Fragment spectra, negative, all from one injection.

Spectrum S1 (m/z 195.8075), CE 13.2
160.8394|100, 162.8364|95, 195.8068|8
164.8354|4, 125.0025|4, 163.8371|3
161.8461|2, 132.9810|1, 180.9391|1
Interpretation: Likely inorganic or metal-containing ion. Observed at 5.1 min.

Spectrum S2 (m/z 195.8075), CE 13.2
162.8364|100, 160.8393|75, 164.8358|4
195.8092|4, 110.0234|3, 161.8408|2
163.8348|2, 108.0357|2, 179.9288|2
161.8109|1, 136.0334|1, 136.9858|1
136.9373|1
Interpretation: Likely inorganic or metal-containing ion. Observed at 5.8 min.

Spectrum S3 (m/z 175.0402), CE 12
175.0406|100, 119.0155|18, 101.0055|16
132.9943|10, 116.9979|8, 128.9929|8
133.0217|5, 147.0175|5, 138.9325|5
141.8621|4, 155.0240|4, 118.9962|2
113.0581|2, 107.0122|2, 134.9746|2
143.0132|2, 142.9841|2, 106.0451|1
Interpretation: Reads as calcium adduct ion (CaC4H11N2O3-). This scan alone may not settle the call. Observed at 6.0 min.

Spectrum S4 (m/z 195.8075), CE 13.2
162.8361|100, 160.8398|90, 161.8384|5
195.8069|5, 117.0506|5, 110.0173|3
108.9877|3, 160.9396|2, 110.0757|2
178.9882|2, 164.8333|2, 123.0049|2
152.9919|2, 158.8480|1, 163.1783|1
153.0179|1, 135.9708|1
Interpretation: Likely inorganic or metal-containing ion. Observed at 6.4 min.

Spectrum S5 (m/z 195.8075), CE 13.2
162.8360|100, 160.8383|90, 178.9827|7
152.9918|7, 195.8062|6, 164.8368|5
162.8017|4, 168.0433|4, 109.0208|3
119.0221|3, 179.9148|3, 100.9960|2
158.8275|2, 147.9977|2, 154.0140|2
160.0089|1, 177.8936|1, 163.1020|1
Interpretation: Likely inorganic or metal-containing ion. Observed at 6.8 min.

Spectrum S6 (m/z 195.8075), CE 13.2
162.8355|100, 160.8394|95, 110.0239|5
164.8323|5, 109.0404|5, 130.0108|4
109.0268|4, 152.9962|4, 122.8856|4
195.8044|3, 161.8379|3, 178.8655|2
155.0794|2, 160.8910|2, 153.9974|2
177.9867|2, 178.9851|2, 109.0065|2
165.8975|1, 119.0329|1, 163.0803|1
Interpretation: Likely inorganic or metal-containing ion. Observed at 7.4 min.

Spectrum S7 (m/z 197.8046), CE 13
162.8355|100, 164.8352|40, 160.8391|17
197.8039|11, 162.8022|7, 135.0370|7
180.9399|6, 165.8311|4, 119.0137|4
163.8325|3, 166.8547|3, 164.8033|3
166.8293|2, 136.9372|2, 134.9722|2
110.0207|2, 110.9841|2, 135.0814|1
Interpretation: Likely inorganic or metal-containing ion. Observed at 8.1 min.

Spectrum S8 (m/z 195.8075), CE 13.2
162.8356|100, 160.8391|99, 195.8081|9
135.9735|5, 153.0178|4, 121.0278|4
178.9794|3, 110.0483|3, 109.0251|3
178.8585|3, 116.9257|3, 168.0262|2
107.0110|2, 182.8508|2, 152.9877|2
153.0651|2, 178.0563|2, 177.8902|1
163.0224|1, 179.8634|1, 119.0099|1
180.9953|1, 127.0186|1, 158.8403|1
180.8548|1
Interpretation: Likely inorganic or metal-containing ion. This scan alone may not settle the call. Observed at 8.2 min.

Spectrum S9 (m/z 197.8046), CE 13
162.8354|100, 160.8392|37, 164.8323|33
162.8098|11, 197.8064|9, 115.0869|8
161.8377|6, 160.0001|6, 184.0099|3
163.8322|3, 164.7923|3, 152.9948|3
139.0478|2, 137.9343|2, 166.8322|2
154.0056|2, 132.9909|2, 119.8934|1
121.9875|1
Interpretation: Likely inorganic or metal-containing ion. Observed at 8.9 min.

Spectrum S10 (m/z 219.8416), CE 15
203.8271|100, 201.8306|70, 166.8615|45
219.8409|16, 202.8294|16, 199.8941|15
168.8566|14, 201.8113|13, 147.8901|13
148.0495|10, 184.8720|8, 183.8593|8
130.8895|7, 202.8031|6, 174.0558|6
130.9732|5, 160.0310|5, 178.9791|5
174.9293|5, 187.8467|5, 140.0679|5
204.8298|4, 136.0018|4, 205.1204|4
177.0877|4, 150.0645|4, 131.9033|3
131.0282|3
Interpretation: Likely inorganic or metal-containing ion. Observed at 9.7 min.

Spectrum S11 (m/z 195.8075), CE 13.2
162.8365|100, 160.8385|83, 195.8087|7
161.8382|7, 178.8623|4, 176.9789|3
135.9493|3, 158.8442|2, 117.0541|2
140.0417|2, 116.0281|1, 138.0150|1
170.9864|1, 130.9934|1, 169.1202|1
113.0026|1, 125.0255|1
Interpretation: Likely inorganic or metal-containing ion. Observed at 9.7 min.

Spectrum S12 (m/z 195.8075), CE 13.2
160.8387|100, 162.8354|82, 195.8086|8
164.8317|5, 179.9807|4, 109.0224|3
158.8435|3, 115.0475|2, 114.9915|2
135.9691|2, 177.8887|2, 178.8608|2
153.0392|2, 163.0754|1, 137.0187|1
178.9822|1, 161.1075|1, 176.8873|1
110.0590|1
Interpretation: Likely inorganic or metal-containing ion. Observed at 10.1 min.

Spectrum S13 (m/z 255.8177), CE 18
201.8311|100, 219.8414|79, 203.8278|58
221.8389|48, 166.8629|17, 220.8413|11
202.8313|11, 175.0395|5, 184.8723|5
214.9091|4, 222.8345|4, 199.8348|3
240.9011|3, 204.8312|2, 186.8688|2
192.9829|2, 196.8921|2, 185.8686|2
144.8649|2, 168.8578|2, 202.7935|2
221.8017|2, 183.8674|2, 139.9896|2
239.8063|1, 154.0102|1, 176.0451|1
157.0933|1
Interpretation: Likely inorganic or metal-containing ion. Observed at 11.0 min.

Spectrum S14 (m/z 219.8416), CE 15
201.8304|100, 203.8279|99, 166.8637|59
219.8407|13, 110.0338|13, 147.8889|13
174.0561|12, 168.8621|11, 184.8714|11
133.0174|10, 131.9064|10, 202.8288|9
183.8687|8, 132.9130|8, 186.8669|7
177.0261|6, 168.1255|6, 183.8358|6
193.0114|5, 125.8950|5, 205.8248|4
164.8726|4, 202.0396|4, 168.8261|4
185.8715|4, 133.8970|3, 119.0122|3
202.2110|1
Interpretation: Likely inorganic or metal-containing ion. Observed at 11.2 min.

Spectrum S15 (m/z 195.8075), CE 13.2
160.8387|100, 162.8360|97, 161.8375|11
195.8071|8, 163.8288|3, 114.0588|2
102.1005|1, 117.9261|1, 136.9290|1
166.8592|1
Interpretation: Likely inorganic or metal-containing ion. Observed at 11.8 min.

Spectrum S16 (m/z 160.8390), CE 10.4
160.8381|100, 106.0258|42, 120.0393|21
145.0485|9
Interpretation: Likely inorganic or metal-containing ion. This scan alone may not settle the call. Observed at 12.5 min.

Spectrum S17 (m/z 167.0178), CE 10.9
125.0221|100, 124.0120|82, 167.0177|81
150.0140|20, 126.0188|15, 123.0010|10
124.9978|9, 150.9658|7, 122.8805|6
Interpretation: Reads as magnesium adduct ion (MgC4H5N3O3-). This scan alone may not settle the call. Observed at 12.6 min.

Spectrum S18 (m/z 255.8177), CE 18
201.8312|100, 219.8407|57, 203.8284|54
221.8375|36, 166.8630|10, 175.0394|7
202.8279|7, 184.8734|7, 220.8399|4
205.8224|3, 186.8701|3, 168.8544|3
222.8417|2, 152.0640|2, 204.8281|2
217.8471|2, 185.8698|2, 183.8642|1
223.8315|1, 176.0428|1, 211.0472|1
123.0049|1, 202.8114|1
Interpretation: Likely inorganic or metal-containing ion. Observed at 12.7 min.

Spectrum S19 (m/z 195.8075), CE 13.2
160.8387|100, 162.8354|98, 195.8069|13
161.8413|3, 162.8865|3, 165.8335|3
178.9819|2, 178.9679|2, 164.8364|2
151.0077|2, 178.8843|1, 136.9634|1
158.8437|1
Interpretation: Likely inorganic or metal-containing ion. Observed at 12.7 min.

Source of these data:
Species: Homo sapiens
Instrument: Agilent 6550 QTOF
Material: follicular fluid
Method: HILIC negative mode
Clinical group: unexplained infertility
Run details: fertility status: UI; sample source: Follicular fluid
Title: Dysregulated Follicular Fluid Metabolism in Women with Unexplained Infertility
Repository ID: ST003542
